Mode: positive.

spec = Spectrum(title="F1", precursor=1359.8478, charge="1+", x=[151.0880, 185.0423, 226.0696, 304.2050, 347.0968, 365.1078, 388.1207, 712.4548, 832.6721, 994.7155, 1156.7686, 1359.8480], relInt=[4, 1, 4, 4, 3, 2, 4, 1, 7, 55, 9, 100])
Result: [M+Na]+ of C68H124N2O23; a weak lead is CCCCCCCCC=CCCCCCCCCCCCCCC(=O)NC(COC1OC(CO)C(OC2OC(CO)C(O)C(OC3OC(CO)C(O)C(OC4OC(CO)C(O)C(O)C4O)C3NC(C)=O)C2O)C(O)C1O)C(O)C=CCCCCCCCCCCCCC or something close to it. (p = 0.51). Eluted at 6.3 min. Collision energy 30.
Fragment ions: 226.0696: C8H13NNaO5+ | 304.2050: C22H26N+ | 347.0968: C14H19O10+ | 388.1207: C14H23NNaO10+ | 1156.7686: C60H111NNaO18+ | 1359.8480: C68H124N2NaO23+ (precursor)

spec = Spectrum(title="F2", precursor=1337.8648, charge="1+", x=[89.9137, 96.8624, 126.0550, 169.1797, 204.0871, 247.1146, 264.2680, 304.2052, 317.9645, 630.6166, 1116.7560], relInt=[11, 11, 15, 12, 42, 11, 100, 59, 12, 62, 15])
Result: [M+H]+ of C68H124N2O23; a weak lead is GA1 d18:1/24:1, CCCCCCCCC=CCCCCCCCCCCCCCC(=O)NC(COC1OC(CO)C(OC2OC(CO)C(OC3OC(CO)C(O)C(OC4OC(CO)C(O)C(O)C4O)C3NC(C)=O)C(O)C2O)C(O)C1O)C(O)C=CCCCCCCCCCCCCC or something close to it. Likely class: Sphingolipids. (p = 0.52). Eluted at 6.3 min. Collision energy 30.
Fragment ions: 126.0550: C6H8NO2+ | 204.0871: C8H14NO5+ | 264.2680: C18H34N+ | 304.2052: C22H26N+ | 1116.7560: C56H110NO20+

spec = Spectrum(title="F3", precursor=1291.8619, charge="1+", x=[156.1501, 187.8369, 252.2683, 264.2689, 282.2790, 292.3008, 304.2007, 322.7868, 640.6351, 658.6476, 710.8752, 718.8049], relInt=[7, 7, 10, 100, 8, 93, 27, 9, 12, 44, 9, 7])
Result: [M+H]+ of C67H122N2O21; a weak lead is GM3 d18:1/26:1, CCCCCCCCC=CCCCCCCCCCCCCCCCC(=O)NC(COC1OC(CO)C(OC2OC(CO)C(O)C(OC3(C(=O)O)CC(O)C(NC(C)=O)C(C(O)C(O)CO)O3)C2O)C(O)C1O)C(O)C=CCCCCCCCCCCCCC or something close to it. Likely class: Sphingolipids. (p = 0.52). Eluted at 6.3 min. Collision energy 30.
Possible structures for C67H122N2O21 [M+H]+ (probability): GM3 d20:1/24:1, CCCCCCCCC=CCCCCCCCCCCCCCC(=O)NC(COC1OC(CO)C(OC2OC(CO)C(O)C(OC3(C(=O)O)CC(O)C(NC(C)=O)C(C(O)C(O)CO)O3)C2O)C(O)C1O)C(O)C=CCCCCCCCCCCCCCCC, p=0.30 | GM3 d18:1/26:1, CCCCCCCCC=CCCCCCCCCCCCCCCCC(=O)NC(COC1OC(CO)C(OC2OC(CO)C(O)C(OC3(C(=O)O)CC(O)C(NC(C)=O)C(C(O)C(O)CO)O3)C2O)C(O)C1O)C(O)C=CCCCCCCCCCCCCC, p=0.17 | other, p=0.53
Fragment ions: 252.2683: C17H34N+ | 264.2689: C18H34N+ | 282.2790: C18H36NO+ | 292.3008: C20H38N+

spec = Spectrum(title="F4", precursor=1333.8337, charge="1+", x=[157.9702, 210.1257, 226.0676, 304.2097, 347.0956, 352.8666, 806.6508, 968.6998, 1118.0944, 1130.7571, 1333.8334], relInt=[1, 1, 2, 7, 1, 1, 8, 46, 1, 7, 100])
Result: [M+Na]+ of C66H122N2O23; a weak lead is CCCCCCCCCCCCCC=CC(O)C(COC1OC(CO)C(OC2OC(CO)C(O)C(OC3OC(CO)C(O)C(OC4OC(CO)C(O)C(O)C4O)C3NC(C)=O)C2O)C(O)C1O)NC(=O)CCCCCCCCCCCCCCCCCCCCC or something close to it. Likely class: Sphingolipids. (p = 0.52). Eluted at 6.3 min. Collision energy 30.
Fragment ions: 226.0676: C8H13NNaO5+ | 1333.8334: C66H122N2NaO23+ (precursor)

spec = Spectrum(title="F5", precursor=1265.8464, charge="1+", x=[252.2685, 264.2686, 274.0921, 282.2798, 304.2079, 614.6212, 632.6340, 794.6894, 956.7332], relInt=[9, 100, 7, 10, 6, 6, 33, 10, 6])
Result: [M+H]+ of C65H120N2O21; a weak lead is GM3 d18:1/24:0, CCCCCCCCCCCCCC=CC(O)C(COC1OC(CO)C(OC2OC(CO)C(O)C(OC3(C(=O)O)CC(O)C(NC(C)=O)C(C(O)C(O)CO)O3)C2O)C(O)C1O)NC(=O)CCCCCCCCCCCCCCCCCCCCCCC or something close to it. Likely class: Sphingolipids. (p = 0.64). Eluted at 6.3 min. Collision energy 30.
Possible structures for C65H120N2O21 [M+H]+ (probability): GM3 d18:1/24:0, CCCCCCCCCCCCCC=CC(O)C(COC1OC(CO)C(OC2OC(CO)C(O)C(OC3(C(=O)O)CC(O)C(NC(C)=O)C(C(O)C(O)CO)O3)C2O)C(O)C1O)NC(=O)CCCCCCCCCCCCCCCCCCCCCCC, p=0.64 | other, p=0.36
Fragment ions: 252.2685: C17H34N+ | 264.2686: C18H34N+ | 274.0921: C11H16NO7+ | 282.2798: C18H36NO+

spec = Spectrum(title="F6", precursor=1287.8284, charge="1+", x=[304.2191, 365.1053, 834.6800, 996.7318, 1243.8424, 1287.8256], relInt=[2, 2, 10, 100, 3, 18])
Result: [M+Na]+ of C65H120N2O21; a weak lead is GM3 d20:1/22:0, CCCCCCCCCCCCCCCC=CC(O)C(COC1OC(CO)C(OC2OC(CO)C(O)C(OC3(C(=O)O)CC(O)C(NC(C)=O)C(C(O)C(O)CO)O3)C2O)C(O)C1O)NC(=O)CCCCCCCCCCCCCCCCCCCCC or something close to it. Likely class: Sphingolipids. (p = 0.51). Eluted at 6.3 min. Collision energy 30.
Possible structures for C65H120N2O21 [M+Na]+ (probability): GM3 d18:1/24:0, CCCCCCCCCCCCCC=CC(O)C(COC1OC(CO)C(OC2OC(CO)C(O)C(OC3(C(=O)O)CC(O)C(NC(C)=O)C(C(O)C(O)CO)O3)C2O)C(O)C1O)NC(=O)CCCCCCCCCCCCCCCCCCCCCCC, p=0.14 | CCCCCCCCCCCCCCCCCCCCCC=CC(O)C(COC1OC(CO)C(OC2OC(CO)C(O)C(OC3(C(=O)O)CC(O)C(NC(C)=O)C(C(O)C(O)CO)O3)C2O)C(O)C1O)NC(=O)CCCCCCCCCCCCCCC, p=0.05 | CCCCCCCCCCCCCCCCCCCC=CC(O)C(COC1OC(CO)C(OC2OC(CO)C(O)C(OC3(C(=O)O)CC(O)C(NC(C)=O)C(C(O)C(O)CO)O3)C2O)C(O)C1O)NC(=O)CCCCCCCCCCCCCCCCC, p=0.04 | GM3 d20:1/22:0, CCCCCCCCCCCCCCCC=CC(O)C(COC1OC(CO)C(OC2OC(CO)C(O)C(OC3(C(=O)O)CC(O)C(NC(C)=O)C(C(O)C(O)CO)O3)C2O)C(O)C1O)NC(=O)CCCCCCCCCCCCCCCCCCCCC, p=0.03 | other, p=0.74

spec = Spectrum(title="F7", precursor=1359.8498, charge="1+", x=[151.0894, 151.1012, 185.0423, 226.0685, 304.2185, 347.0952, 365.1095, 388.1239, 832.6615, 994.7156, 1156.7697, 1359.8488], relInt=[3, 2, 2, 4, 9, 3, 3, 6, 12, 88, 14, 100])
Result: [M+Na]+ of C68H124N2O23; a weak lead is CCCCCCCCC=CCCCCCCCCCCCCCC(=O)NC(COC1OC(CO)C(OC2OC(CO)C(O)C(OC3OC(CO)C(O)C(OC4OC(CO)C(O)C(O)C4O)C3NC(C)=O)C2O)C(O)C1O)C(O)C=CCCCCCCCCCCCCC or something close to it. Likely class: Sphingolipids. (p = 0.51). Eluted at 6.3 min. Collision energy 30.
Fragment ions: 226.0685: C8H13NNaO5+ | 388.1239: C16H22NO10+ | 1156.7697: C60H111NNaO18+ | 1359.8488: C68H124N2NaO23+ (precursor)

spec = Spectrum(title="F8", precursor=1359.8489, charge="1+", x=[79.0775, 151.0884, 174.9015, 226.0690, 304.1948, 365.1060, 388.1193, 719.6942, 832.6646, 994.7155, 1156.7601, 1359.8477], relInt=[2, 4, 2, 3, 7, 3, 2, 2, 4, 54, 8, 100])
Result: [M+Na]+ of C68H124N2O23; a weak lead is CCCCCCCCC=CCCCCCCCCCCCCCC(=O)NC(COC1OC(CO)C(OC2OC(CO)C(O)C(OC3OC(CO)C(O)C(OC4OC(CO)C(O)C(O)C4O)C3NC(C)=O)C2O)C(O)C1O)C(O)C=CCCCCCCCCCCCCC or something close to it. Likely class: Sphingolipids. (p = 0.51). Eluted at 6.3 min. Collision energy 30.
Fragment ions: 226.0690: C8H13NNaO5+ | 304.1948: C21H24N2+• | 388.1193: C23H18NO5+ | 1156.7601: C58H110NO21+ | 1359.8477: C68H124N2NaO23+ (precursor)

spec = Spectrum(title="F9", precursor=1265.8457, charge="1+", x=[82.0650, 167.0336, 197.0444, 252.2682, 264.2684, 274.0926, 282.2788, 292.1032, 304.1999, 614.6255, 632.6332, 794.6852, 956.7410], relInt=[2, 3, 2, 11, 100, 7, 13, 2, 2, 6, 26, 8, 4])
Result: [M+H]+ of C65H120N2O21; a weak lead is GM3 d18:1/24:0, CCCCCCCCCCCCCC=CC(O)C(COC1OC(CO)C(OC2OC(CO)C(O)C(OC3(C(=O)O)CC(O)C(NC(C)=O)C(C(O)C(O)CO)O3)C2O)C(O)C1O)NC(=O)CCCCCCCCCCCCCCCCCCCCCCC or something close to it. (p = 0.64). Eluted at 6.4 min. Collision energy 30.
Possible structures for C65H120N2O21 [M+H]+ (probability): GM3 d18:1/24:0, CCCCCCCCCCCCCC=CC(O)C(COC1OC(CO)C(OC2OC(CO)C(O)C(OC3(C(=O)O)CC(O)C(NC(C)=O)C(C(O)C(O)CO)O3)C2O)C(O)C1O)NC(=O)CCCCCCCCCCCCCCCCCCCCCCC, p=0.64 | other, p=0.36
Fragment ions: 252.2682: C17H34N+ | 264.2684: C18H34N+ | 274.0926: C11H16NO7+ | 282.2788: C18H36NO+ | 794.6852: C48H92NO7+

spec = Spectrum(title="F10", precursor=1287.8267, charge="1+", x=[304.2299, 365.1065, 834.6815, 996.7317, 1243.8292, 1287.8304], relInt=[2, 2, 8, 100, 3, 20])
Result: [M+Na]+ of C65H120N2O21; a weak lead is GM3 d20:1/22:0, CCCCCCCCCCCCCCCC=CC(O)C(COC1OC(CO)C(OC2OC(CO)C(O)C(OC3(C(=O)O)CC(O)C(NC(C)=O)C(C(O)C(O)CO)O3)C2O)C(O)C1O)NC(=O)CCCCCCCCCCCCCCCCCCCCC or something close to it. Likely class: Sphingolipids. (p = 0.51). Eluted at 6.4 min. Collision energy 30.
Possible structures for C65H120N2O21 [M+Na]+ (probability): GM3 d18:1/24:0, CCCCCCCCCCCCCC=CC(O)C(COC1OC(CO)C(OC2OC(CO)C(O)C(OC3(C(=O)O)CC(O)C(NC(C)=O)C(C(O)C(O)CO)O3)C2O)C(O)C1O)NC(=O)CCCCCCCCCCCCCCCCCCCCCCC, p=0.14 | CCCCCCCCCCCCCCCCCCCCCC=CC(O)C(COC1OC(CO)C(OC2OC(CO)C(O)C(OC3(C(=O)O)CC(O)C(NC(C)=O)C(C(O)C(O)CO)O3)C2O)C(O)C1O)NC(=O)CCCCCCCCCCCCCCC, p=0.05 | CCCCCCCCCCCCCCCCCCCC=CC(O)C(COC1OC(CO)C(OC2OC(CO)C(O)C(OC3(C(=O)O)CC(O)C(NC(C)=O)C(C(O)C(O)CO)O3)C2O)C(O)C1O)NC(=O)CCCCCCCCCCCCCCCCC, p=0.04 | GM3 d20:1/22:0, CCCCCCCCCCCCCCCC=CC(O)C(COC1OC(CO)C(OC2OC(CO)C(O)C(OC3(C(=O)O)CC(O)C(NC(C)=O)C(C(O)C(O)CO)O3)C2O)C(O)C1O)NC(=O)CCCCCCCCCCCCCCCCCCCCC, p=0.03 | other, p=0.74

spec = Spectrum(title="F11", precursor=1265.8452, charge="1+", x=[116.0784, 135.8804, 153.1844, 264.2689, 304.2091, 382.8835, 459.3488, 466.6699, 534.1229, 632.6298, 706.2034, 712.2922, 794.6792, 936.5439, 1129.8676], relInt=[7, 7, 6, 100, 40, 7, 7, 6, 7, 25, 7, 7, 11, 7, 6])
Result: Ion C65H121N2O21+, likely [M+H]+ of C65H120N2O21; structure open. Likely class: Sphingolipids. (p = 0.81). Eluted at 6.4 min. Collision energy 30.
Possible structures for C65H120N2O21 [M+H]+ (probability): GM3 d18:1/24:0, CCCCCCCCCCCCCC=CC(O)C(COC1OC(CO)C(OC2OC(CO)C(O)C(OC3(C(=O)O)CC(O)C(NC(C)=O)C(C(O)C(O)CO)O3)C2O)C(O)C1O)NC(=O)CCCCCCCCCCCCCCCCCCCCCCC, p=0.47 | GM3 d20:1/22:0, CCCCCCCCCCCCCCCC=CC(O)C(COC1OC(CO)C(OC2OC(CO)C(O)C(OC3(C(=O)O)CC(O)C(NC(C)=O)C(C(O)C(O)CO)O3)C2O)C(O)C1O)NC(=O)CCCCCCCCCCCCCCCCCCCCC, p=0.10 | other, p=0.43
Fragment ions: 264.2689: C18H34N+ | 794.6792: C52H90O5+•

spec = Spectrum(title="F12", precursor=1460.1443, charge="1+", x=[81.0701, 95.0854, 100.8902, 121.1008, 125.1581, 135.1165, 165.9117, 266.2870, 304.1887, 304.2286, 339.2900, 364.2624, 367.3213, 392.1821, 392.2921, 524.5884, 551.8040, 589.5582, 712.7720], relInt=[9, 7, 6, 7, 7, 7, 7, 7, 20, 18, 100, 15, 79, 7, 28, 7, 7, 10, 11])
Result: Fragments with one fitting formula: 135.1165 C10H15+, 121.1008 C9H13+, 95.0854 C7H11+, 81.0701 C6H9+. Eluted at 6.5 min. Collision energy 30.

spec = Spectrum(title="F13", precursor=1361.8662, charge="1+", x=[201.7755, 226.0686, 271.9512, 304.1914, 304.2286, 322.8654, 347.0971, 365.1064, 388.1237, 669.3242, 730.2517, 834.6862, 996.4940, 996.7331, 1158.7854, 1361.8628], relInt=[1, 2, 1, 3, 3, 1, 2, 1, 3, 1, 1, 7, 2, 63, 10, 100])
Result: Ion C68H126N2NaO23+, likely [M+Na]+ of C68H126N2O23; structure open. (p = 0.85). Eluted at 6.8 min. Collision energy 30.
Possible structures for C68H126N2O23 [M+Na]+ (probability): iGb4Cer d18:1/24:0, CCCCCCCCCCCCCC=CC(O)C(COC1OC(CO)C(OC2OC(CO)C(O)C(OC3OC(CO)C(O)C(OC4OC(CO)C(O)C(O)C4NC(C)=O)C3O)C2O)C(O)C1O)NC(=O)CCCCCCCCCCCCCCCCCCCCCCC, p=0.05 | Gb4Cer d18:1/24:0, CCCCCCCCCCCCCC=CC(O)C(COC1OC(CO)C(OC2OC(CO)C(OC3OC(CO)C(O)C(OC4OC(CO)C(O)C(O)C4NC(C)=O)C3O)C(O)C2O)C(O)C1O)NC(=O)CCCCCCCCCCCCCCCCCCCCCCC, p=0.05 | other, p=0.90
Fragment ions: 304.1914: C18H26NO3+ | 388.1237: C16H22NO10+ | 1158.7854: C60H113NNaO18+ | 1361.8628: C68H126N2NaO23+ (precursor)

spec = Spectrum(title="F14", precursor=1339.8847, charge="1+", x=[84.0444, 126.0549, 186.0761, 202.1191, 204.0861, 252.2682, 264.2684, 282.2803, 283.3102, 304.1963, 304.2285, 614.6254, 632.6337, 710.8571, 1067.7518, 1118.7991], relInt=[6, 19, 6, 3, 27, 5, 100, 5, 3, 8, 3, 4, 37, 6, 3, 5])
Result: [M+H]+ of C68H126N2O23; a weak lead is GA1 d18:1/24:0, CCCCCCCCCCCCCC=CC(O)C(COC1OC(CO)C(OC2OC(CO)C(OC3OC(CO)C(O)C(OC4OC(CO)C(O)C(O)C4O)C3NC(C)=O)C(O)C2O)C(O)C1O)NC(=O)CCCCCCCCCCCCCCCCCCCCCCC or something close to it. Likely class: Sphingolipids. (p = 0.53). Eluted at 6.8 min. Collision energy 30.
Possible structures for C68H126N2O23 [M+H]+ (probability): Gb4Cer d18:1/24:0, CCCCCCCCCCCCCC=CC(O)C(COC1OC(CO)C(OC2OC(CO)C(OC3OC(CO)C(O)C(OC4OC(CO)C(O)C(O)C4NC(C)=O)C3O)C(O)C2O)C(O)C1O)NC(=O)CCCCCCCCCCCCCCCCCCCCCCC, p=0.09 | GA1 d18:1/24:0, CCCCCCCCCCCCCC=CC(O)C(COC1OC(CO)C(OC2OC(CO)C(OC3OC(CO)C(O)C(OC4OC(CO)C(O)C(O)C4O)C3NC(C)=O)C(O)C2O)C(O)C1O)NC(=O)CCCCCCCCCCCCCCCCCCCCCCC, p=0.03 | other, p=0.88
Fragment ions: 84.0444: C4H6NO+ | 126.0549: C6H8NO2+ | 186.0761: C8H12NO4+ | 204.0861: C8H14NO5+ | 252.2682: C17H34N+ | 264.2684: C18H34N+ | 282.2803: C18H36NO+

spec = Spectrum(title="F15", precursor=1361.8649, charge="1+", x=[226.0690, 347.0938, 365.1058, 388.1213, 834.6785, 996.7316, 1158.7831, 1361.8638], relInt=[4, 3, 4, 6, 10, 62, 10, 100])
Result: Ion C68H126N2NaO23+, likely [M+Na]+ of C68H126N2O23; structure open. (p = 0.86). Eluted at 6.9 min. Collision energy 30.
Possible structures for C68H126N2O23 [M+Na]+ (probability): iGb4Cer d18:1/24:0, CCCCCCCCCCCCCC=CC(O)C(COC1OC(CO)C(OC2OC(CO)C(O)C(OC3OC(CO)C(O)C(OC4OC(CO)C(O)C(O)C4NC(C)=O)C3O)C2O)C(O)C1O)NC(=O)CCCCCCCCCCCCCCCCCCCCCCC, p=0.05 | Gb4Cer d18:1/24:0, CCCCCCCCCCCCCC=CC(O)C(COC1OC(CO)C(OC2OC(CO)C(OC3OC(CO)C(O)C(OC4OC(CO)C(O)C(O)C4NC(C)=O)C3O)C(O)C2O)C(O)C1O)NC(=O)CCCCCCCCCCCCCCCCCCCCCCC, p=0.05 | other, p=0.90
Fragment ions: 226.0690: C8H13NNaO5+ | 388.1213: C14H23NNaO10+ | 1158.7831: C60H113NNaO18+ | 1361.8638: C68H126N2NaO23+ (precursor)

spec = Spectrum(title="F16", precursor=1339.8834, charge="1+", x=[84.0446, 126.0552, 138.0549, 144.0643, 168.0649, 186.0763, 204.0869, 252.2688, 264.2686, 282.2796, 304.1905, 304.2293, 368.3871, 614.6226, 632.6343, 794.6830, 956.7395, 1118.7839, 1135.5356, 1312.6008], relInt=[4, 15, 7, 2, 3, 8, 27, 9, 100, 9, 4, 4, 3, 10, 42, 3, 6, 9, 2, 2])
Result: [M+H]+ of C68H126N2O23; a weak lead is GA1 d18:1/24:0, CCCCCCCCCCCCCC=CC(O)C(COC1OC(CO)C(OC2OC(CO)C(OC3OC(CO)C(O)C(OC4OC(CO)C(O)C(O)C4O)C3NC(C)=O)C(O)C2O)C(O)C1O)NC(=O)CCCCCCCCCCCCCCCCCCCCCCC or something close to it. Likely class: Sphingolipids. (p = 0.53). Eluted at 6.9 min. Collision energy 30.
Possible structures for C68H126N2O23 [M+H]+ (probability): Gb4Cer d18:1/24:0, CCCCCCCCCCCCCC=CC(O)C(COC1OC(CO)C(OC2OC(CO)C(OC3OC(CO)C(O)C(OC4OC(CO)C(O)C(O)C4NC(C)=O)C3O)C(O)C2O)C(O)C1O)NC(=O)CCCCCCCCCCCCCCCCCCCCCCC, p=0.09 | GA1 d18:1/24:0, CCCCCCCCCCCCCC=CC(O)C(COC1OC(CO)C(OC2OC(CO)C(OC3OC(CO)C(O)C(OC4OC(CO)C(O)C(O)C4O)C3NC(C)=O)C(O)C2O)C(O)C1O)NC(=O)CCCCCCCCCCCCCCCCCCCCCCC, p=0.03 | other, p=0.88
Fragment ions: 126.0552: C6H8NO2+ | 138.0549: C7H8NO2+ | 186.0763: C8H12NO4+ | 204.0869: C8H14NO5+ | 252.2688: C17H34N+ | 264.2686: C18H34N+ | 282.2796: C18H36NO+ | 956.7395: C54H102NO12+

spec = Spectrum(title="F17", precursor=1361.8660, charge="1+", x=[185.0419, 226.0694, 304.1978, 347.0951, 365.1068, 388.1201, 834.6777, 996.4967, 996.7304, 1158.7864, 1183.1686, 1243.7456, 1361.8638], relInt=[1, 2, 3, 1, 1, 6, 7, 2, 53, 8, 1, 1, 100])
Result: Ion C68H126N2NaO23+, likely [M+Na]+ of C68H126N2O23; structure open. (p = 0.86). Eluted at 6.9 min. Collision energy 30.
Possible structures for C68H126N2O23 [M+Na]+ (probability): iGb4Cer d18:1/24:0, CCCCCCCCCCCCCC=CC(O)C(COC1OC(CO)C(OC2OC(CO)C(O)C(OC3OC(CO)C(O)C(OC4OC(CO)C(O)C(O)C4NC(C)=O)C3O)C2O)C(O)C1O)NC(=O)CCCCCCCCCCCCCCCCCCCCCCC, p=0.05 | Gb4Cer d18:1/24:0, CCCCCCCCCCCCCC=CC(O)C(COC1OC(CO)C(OC2OC(CO)C(OC3OC(CO)C(O)C(OC4OC(CO)C(O)C(O)C4NC(C)=O)C3O)C(O)C2O)C(O)C1O)NC(=O)CCCCCCCCCCCCCCCCCCCCCCC, p=0.05 | other, p=0.90
Fragment ions: 388.1201: C14H23NNaO10+ | 1361.8638: C68H126N2NaO23+ (precursor)

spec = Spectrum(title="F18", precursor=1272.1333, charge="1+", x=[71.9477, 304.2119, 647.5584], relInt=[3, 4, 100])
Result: Tentative composition C78H152NaO10+. Much of the strong signal is not assigned to this ion. Eluted at 8.0 min. Collision energy 30.

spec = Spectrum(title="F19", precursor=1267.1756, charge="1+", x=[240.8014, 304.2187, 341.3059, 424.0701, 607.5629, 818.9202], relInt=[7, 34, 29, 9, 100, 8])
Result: Tentative composition C78H156NO10+. Another ion of the same compound would help confirm this. Much of the strong signal is not assigned to this ion. Eluted at 8.0 min. Collision energy 30.

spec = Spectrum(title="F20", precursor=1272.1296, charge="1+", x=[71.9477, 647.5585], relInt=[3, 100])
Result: Tentative composition C78H152NaO10+. This scan alone may not settle the call. Much of the strong signal is not assigned to this ion. Eluted at 8.0 min. Collision energy 30.

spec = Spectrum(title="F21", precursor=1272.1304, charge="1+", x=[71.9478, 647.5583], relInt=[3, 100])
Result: Tentative composition C78H152NaO10+. This scan alone may not settle the call. Much of the strong signal is not assigned to this ion. Eluted at 8.1 min. Collision energy 30.

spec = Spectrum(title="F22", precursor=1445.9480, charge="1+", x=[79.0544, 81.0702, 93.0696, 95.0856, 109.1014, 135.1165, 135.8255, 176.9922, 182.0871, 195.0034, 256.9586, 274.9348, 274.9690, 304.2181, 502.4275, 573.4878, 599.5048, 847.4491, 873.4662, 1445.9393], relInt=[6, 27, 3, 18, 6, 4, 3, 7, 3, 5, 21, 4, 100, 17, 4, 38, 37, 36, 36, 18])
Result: Ion C79H140NaO17P2+, likely [M+Na]+ of C79H140O17P2; structure open. Likely class: Glycerophospholipids. (p = 0.70). Eluted at 8.8 min. Collision energy 30.
Fragment ions: 79.0544: C6H7+ | 81.0702: C6H9+ | 95.0856: C7H11+ | 109.1014: C8H13+ | 176.9922: C3H7NaO5P+ | 195.0034: C3H9NaO6P+ | 256.9586: C3H8NaO8P2+ | 274.9690: C3H10NaO9P2+ | 304.2181: C23H28+• | 1445.9393: C79H140NaO17P2+ (precursor)

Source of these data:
Sample origin: Homo sapiens
Acquired on: Thermo Q Exactive HF hybrid Orbitrap
Genotype: HADHA mutant
Treatment: fatty acid supplementation
Mass range: highmz
Time: 12 days
Material: iPSC-derived cardiomyocytes
Method: reversed phase C18, positive mode
Project: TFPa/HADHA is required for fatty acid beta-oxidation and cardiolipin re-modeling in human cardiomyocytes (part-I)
